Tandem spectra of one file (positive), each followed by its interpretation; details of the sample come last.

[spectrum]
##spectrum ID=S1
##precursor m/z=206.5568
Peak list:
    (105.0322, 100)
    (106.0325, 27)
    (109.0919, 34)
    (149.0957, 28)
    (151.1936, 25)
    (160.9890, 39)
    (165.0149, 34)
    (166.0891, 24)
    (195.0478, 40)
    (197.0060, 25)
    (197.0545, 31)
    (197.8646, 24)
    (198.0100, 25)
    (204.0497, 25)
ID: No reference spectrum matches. Formula: undetermined. Eluted at 5.5 min.

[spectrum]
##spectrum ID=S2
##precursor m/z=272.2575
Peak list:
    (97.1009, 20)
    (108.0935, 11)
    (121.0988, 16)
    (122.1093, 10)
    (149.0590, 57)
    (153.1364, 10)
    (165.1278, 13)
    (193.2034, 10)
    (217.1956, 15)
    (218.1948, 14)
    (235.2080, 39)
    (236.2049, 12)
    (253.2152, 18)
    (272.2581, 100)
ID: Ion formula probably C16H34NO2+. This scan alone may not settle the call. Eluted at 5.6 min.

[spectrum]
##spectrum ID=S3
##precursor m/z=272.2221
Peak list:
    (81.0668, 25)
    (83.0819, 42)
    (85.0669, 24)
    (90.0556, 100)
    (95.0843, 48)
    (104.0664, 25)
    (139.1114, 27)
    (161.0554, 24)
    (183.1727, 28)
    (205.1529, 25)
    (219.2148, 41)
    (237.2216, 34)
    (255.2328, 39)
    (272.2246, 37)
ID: The ion is C15H30NO3+. Some main peaks are unassigned, so the spectrum may be mixed. Eluted at 5.9 min.

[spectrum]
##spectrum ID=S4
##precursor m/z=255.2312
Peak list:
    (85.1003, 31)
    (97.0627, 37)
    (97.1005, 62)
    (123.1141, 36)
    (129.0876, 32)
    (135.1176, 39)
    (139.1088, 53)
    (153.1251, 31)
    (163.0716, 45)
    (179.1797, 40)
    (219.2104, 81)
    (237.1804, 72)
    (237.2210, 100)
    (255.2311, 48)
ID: The ion is C16H31O2+. Some main peaks are unassigned, so the spectrum may be mixed. Eluted at 5.9 min.

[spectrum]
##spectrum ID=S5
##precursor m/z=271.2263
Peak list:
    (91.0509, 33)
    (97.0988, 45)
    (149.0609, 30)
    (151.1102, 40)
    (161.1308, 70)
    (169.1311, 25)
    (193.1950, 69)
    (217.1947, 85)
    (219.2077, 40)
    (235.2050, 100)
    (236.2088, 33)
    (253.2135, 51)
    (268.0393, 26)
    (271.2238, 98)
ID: The ion is C16H31O3+. Eluted at 5.9 min.

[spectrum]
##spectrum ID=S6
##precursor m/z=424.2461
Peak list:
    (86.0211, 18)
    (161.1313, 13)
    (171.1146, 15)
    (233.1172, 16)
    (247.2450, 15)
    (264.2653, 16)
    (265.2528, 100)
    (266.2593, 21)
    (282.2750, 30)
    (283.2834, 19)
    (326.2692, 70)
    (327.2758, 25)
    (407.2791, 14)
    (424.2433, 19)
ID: C19H39NO7P+; most likely C19H38NO7P as [M+H]+. No structure assigned. Eluted at 5.9 min.

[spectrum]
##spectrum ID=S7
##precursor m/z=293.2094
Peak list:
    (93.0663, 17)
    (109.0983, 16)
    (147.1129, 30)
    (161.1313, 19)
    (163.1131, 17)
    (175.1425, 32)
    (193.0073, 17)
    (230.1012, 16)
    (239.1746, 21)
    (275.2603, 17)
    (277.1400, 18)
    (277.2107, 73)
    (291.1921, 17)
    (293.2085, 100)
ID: Ion formula probably C16H30NaO3+. This ion alone may not settle the call. Some main peaks are unassigned, so the spectrum may be mixed. Eluted at 6.1 min.

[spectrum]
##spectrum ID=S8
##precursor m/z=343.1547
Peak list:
    (91.0538, 3)
    (105.0325, 29) <C7H5O+>
    (106.0348, 3)
    (163.0752, 100) <C10H11O2+>
    (164.0780, 12)
    (165.0784, 2)
    (341.2132, 2)
    (341.2669, 6)
ID: Likely Di(propylene glycol) dibenzoate, CC(COCC(C)OC(=O)c1ccccc1)OC(=O)c1ccccc1 or a close isomer (C20H22O5, [M+H]+). Class: Benzene and substituted derivatives. Eluted at 6.5 min.
Possible structures for C20H22O5 [M+H]+ (probability): Di(propylene glycol) dibenzoate, CC(COCC(C)OC(=O)c1ccccc1)OC(=O)c1ccccc1 0.43; 2-(2-benzoyloxypropoxy)propyl benzoate, CC(COC(=O)c1ccccc1)OCC(C)OC(=O)c1ccccc1 0.11; 3-(3-benzoyloxypropoxy)propyl benzoate, O=C(OCCCOCCCOC(=O)c1ccccc1)c1ccccc1 0.10; 2-(1-benzoyloxypropan-2-yloxy)propyl benzoate, CC(COC(=O)c1ccccc1)OC(C)COC(=O)c1ccccc1 0.09; something else 0.27

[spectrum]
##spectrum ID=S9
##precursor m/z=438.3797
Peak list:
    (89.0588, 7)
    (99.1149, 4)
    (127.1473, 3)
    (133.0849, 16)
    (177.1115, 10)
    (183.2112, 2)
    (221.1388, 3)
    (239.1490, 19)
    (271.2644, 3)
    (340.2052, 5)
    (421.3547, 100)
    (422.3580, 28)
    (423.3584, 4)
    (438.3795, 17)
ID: The ion is C23H52NO6+. This ion alone may not settle the call. Eluted at 6.7 min.

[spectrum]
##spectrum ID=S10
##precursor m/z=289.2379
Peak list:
    (75.0412, 10)
    (85.1000, 17) <C6H13+>
    (99.1152, 4)
    (103.0007, 4)
    (103.0379, 100) <C4H7O3+>
    (103.0728, 3)
    (104.0410, 6)
    (111.1154, 3)
    (121.0495, 68) <C4H9O4+>
    (127.1475, 4)
    (243.2283, 4)
    (253.2151, 5) <C16H29O2+>
    (255.2319, 5)
    (289.2358, 9) <C16H33O4+ precursor>
ID: C16H33O4+; most likely C16H32O4 as [M+H]+. No structure assigned. Eluted at 6.7 min.

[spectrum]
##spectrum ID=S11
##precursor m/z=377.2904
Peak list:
    (77.0572, 17)
    (87.0426, 23)
    (89.0581, 33)
    (103.0381, 82) <C4H7O3+>
    (103.0743, 23) <C5H11O2+>
    (107.0699, 14) <C4H11O3+>
    (133.0853, 18) <C6H13O3+>
    (147.1014, 48) <C7H15O3+>
    (163.0962, 100) <C7H15O4+>
    (191.0911, 29) <C8H15O5+>
    (195.1235, 44)
    (209.1021, 37) <C8H17O6+>
    (257.2467, 28) <C16H33O2+>
    (377.2918, 32) <C20H41O6+ precursor>
ID: C20H41O6+; most likely C20H40O6 as [M+H]+. No structure assigned. Eluted at 6.7 min.
Possible structures for C20H40O6 [M+H]+ (probability): 2-[2-[2-(2-dodecoxyethoxy)ethoxy]ethoxy]acetic acid, CCCCCCCCCCCCOCCOCCOCCOCC(=O)O 0.12; something else 0.88

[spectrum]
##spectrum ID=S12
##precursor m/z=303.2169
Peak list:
    (88.9551, 3)
    (89.0221, 28) <C3H5O3+>
    (113.0577, 4)
    (116.9781, 4)
    (130.0499, 4)
    (144.8192, 4)
    (145.0852, 100) <C7H13O3+>
    (146.0869, 10)
    (201.1471, 14) <C11H21O3+>
    (202.1532, 11)
    (219.0883, 4)
    (229.1409, 6)
    (247.1553, 5)
    (303.2129, 8) <C16H31O5+ precursor>
ID: Ion formula probably C16H31O5+. This scan alone may not settle the call. Eluted at 6.8 min.

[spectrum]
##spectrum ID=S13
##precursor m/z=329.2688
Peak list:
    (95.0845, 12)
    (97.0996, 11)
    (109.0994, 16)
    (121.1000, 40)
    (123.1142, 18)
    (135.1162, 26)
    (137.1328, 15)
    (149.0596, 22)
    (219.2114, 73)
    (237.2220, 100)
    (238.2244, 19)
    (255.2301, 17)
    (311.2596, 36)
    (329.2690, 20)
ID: Ion formula probably C19H37O4+. This scan alone may not settle the call. Eluted at 6.9 min.

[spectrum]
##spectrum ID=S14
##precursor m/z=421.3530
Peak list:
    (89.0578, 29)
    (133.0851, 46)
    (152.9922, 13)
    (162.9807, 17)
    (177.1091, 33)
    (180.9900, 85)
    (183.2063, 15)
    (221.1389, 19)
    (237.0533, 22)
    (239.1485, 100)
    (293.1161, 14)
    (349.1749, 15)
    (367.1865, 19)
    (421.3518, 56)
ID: C23H49O6+; most likely C23H48O6 as [M+H]+. No structure assigned. Some main peaks are unassigned, so the spectrum may be mixed. Eluted at 7.0 min.

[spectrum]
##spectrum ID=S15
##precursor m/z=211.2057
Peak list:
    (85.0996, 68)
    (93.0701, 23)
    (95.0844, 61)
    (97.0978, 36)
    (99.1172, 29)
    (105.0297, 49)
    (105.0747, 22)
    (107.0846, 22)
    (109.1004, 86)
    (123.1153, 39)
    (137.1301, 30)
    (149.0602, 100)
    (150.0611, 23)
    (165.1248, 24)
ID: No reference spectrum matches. Formula: undetermined. Low-mass fragments fit 109.1004 C8H13+, 99.1172 C7H15+, 95.0844 C7H11+. Eluted at 7.1 min.

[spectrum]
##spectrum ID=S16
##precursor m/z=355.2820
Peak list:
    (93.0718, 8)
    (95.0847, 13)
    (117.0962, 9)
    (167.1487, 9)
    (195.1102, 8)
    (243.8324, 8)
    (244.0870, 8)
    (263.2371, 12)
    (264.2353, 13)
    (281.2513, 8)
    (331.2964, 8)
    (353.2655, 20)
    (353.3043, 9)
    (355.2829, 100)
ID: Ion formula probably C19H40NaO4+. This ion alone may not settle the call. Eluted at 7.2 min.

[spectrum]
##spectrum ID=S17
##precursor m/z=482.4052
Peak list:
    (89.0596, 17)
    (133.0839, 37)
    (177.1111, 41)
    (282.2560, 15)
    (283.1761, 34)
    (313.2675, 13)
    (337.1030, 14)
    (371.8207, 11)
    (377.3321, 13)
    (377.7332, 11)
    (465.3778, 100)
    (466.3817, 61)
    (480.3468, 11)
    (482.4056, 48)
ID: The ion is C25H56NO7+. This scan alone may not settle the call. Eluted at 7.2 min.

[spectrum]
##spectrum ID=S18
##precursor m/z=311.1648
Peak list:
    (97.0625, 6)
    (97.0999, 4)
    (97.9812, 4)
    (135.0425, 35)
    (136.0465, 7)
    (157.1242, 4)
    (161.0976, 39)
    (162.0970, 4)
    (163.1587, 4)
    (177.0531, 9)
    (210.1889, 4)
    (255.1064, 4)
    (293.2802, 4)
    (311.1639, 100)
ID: The ion is C20H23O3+. Eluted at 7.3 min.

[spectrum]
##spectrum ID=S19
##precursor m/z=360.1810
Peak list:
    (82.0146, 2)
    (105.0326, 21) <C7H5O+>
    (117.0469, 2)
    (163.0746, 100) <C10H11O2+>
    (164.0791, 12)
    (164.1963, 2)
    (171.1093, 2)
    (187.0990, 2)
    (215.1255, 3)
    (221.1173, 4)
    (239.1283, 2)
    (279.2418, 2)
    (307.2638, 4)
    (343.1543, 4) <C20H23O5+>
ID: Likely Di(propylene glycol) dibenzoate, CC(COCC(C)OC(=O)c1ccccc1)OC(=O)c1ccccc1 or a close isomer (C20H22O5, [M+NH4]+). Class: Benzene and substituted derivatives. Eluted at 7.3 min.
Possible structures for C20H22O5 [M+NH4]+ (probability): Di(propylene glycol) dibenzoate, CC(COCC(C)OC(=O)c1ccccc1)OC(=O)c1ccccc1 0.44; 2-(2-benzoyloxypropoxy)propyl benzoate, CC(COC(=O)c1ccccc1)OCC(C)OC(=O)c1ccccc1 0.14; 2-(1-benzoyloxypropan-2-yloxy)propyl benzoate, CC(COC(=O)c1ccccc1)OC(C)COC(=O)c1ccccc1 0.06; 3-(3-benzoyloxypropoxy)propyl benzoate, O=C(OCCCOCCCOC(=O)c1ccccc1)c1ccccc1 0.04; something else 0.32

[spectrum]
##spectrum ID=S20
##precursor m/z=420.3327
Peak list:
    (89.0563, 5)
    (147.0995, 7)
    (162.9751, 10)
    (163.0924, 4)
    (171.1381, 100) <C10H19O2+>
    (172.1416, 15)
    (173.1278, 5)
    (180.9879, 15)
    (191.0905, 5) <C8H15O5+>
    (199.0004, 6)
    (209.1029, 5)
    (237.0508, 4)
    (405.3199, 24)
    (405.3545, 5)
ID: Ion formula probably C22H46NO6+. Eluted at 7.5 min.

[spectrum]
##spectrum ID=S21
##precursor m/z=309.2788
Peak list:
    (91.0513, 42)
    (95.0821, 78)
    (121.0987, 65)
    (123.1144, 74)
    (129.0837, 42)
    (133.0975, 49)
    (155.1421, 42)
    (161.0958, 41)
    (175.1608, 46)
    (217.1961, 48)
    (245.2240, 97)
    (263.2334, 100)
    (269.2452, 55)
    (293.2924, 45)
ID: Ion formula probably C20H37O2+. Some main peaks are unassigned, so the spectrum may be mixed. Eluted at 7.5 min.

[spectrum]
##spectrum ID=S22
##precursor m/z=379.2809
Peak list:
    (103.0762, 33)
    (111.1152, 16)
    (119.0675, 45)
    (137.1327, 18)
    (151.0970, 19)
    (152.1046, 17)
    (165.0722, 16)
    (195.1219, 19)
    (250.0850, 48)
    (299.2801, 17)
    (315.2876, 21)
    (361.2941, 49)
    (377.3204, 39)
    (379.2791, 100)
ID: The ion is C21H40NaO4+. This ion alone may not settle the call. Some main peaks are unassigned, so the spectrum may be mixed. Eluted at 7.5 min.

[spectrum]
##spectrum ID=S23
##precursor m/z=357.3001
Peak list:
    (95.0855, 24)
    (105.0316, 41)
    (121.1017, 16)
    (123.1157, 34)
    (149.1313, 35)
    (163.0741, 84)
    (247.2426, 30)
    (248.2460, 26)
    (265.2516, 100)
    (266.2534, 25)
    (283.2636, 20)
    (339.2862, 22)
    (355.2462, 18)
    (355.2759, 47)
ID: C21H41O4+; most likely C21H40O4 as [M+H]+. No structure assigned. Eluted at 7.5 min.

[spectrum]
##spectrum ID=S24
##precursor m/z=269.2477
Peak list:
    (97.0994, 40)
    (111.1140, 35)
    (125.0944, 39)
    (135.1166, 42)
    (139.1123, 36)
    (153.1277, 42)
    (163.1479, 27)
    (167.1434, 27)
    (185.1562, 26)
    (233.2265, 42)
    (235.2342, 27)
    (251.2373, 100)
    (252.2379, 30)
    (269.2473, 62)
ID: A weak lead: FA 17:1, C17H32O2, [M+H]+. Some main peaks are unassigned, so the spectrum may be mixed. Eluted at 7.6 min.

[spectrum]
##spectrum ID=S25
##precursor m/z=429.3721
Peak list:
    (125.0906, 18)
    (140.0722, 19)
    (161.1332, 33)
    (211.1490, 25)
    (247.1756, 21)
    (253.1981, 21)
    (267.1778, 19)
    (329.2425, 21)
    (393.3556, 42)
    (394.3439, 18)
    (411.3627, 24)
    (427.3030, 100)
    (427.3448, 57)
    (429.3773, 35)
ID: Ion formula probably C29H49O2+. Some main peaks are unassigned, so the spectrum may be mixed. Eluted at 7.7 min.

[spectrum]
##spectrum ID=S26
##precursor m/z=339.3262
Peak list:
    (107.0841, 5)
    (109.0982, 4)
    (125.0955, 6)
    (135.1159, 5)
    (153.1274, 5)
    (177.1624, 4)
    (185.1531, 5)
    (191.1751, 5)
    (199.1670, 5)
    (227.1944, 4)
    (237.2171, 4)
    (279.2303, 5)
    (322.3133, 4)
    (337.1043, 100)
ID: Ion formula probably C22H43O2+. Some main peaks are unassigned, so the spectrum may be mixed. Eluted at 7.7 min.

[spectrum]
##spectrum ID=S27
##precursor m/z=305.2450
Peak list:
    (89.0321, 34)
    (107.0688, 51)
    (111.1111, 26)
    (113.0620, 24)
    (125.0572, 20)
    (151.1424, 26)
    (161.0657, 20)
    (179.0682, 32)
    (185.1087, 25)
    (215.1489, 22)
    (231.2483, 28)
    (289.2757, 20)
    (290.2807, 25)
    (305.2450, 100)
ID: The ion is C18H34NaO2+. This ion alone may not settle the call. Some main peaks are unassigned, so the spectrum may be mixed. Eluted at 7.8 min.

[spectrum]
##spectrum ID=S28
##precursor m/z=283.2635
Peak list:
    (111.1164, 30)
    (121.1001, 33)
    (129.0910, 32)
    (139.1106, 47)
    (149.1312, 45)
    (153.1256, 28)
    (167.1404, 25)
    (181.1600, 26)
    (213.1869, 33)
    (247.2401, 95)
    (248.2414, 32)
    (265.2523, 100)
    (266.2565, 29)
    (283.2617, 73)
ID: The ion is C18H35O2+. Eluted at 7.9 min.

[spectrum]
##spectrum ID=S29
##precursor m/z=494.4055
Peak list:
    (89.0582, 16)
    (103.0373, 35)
    (103.0740, 19) <C5H11O2+>
    (123.1165, 12) <C9H15+>
    (131.0686, 17)
    (191.1290, 18) <C12H17NO+•>
    (207.1223, 15) <C9H19O5+>
    (235.1150, 16)
    (253.1267, 15) <C10H21O7+>
    (313.3054, 12)
    (431.3698, 12) <C25H51O5+>
    (477.3777, 100) <C26H53O7+>
    (478.3801, 35)
    (494.4039, 38) <C26H56NO7+ precursor>
ID: Ion formula probably C26H56NO7+. This spectrum alone may not be enough to confirm it. Eluted at 8.0 min.

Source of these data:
Organism: Homo sapiens
Instrument: maXis
Preparation in this study: Swab samples analyzed by LC-MS on a C18 column in positive mode, maXis instrument.
This injection: method: C18 column, positive mode, maXis; material: skin swab, ear
Dataset: Surferbiome London
Keywords: surferbiome, american gut
